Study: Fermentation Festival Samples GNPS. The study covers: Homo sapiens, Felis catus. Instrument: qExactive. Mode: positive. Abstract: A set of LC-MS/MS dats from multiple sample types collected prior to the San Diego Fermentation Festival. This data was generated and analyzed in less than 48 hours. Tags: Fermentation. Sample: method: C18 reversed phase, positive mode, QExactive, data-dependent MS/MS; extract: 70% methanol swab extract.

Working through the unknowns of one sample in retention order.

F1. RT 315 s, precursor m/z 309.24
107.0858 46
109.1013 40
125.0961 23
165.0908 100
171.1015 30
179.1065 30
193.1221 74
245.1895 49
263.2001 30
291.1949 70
Small ions: 109.1013 C8H13+, 107.0858 C8H11+. No formula scored well. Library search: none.

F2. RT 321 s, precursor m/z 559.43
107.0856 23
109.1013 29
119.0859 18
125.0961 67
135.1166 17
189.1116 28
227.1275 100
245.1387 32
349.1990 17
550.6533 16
Small ions: 135.1166 C10H15+, 125.0961 C8H13O+, 119.0859 C9H11+, 109.1013 C8H13+, 107.0856 C8H11+. No formula scored well. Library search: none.

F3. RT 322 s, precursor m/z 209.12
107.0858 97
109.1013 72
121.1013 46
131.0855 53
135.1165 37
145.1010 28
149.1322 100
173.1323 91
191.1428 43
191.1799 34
No formula scored well. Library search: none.
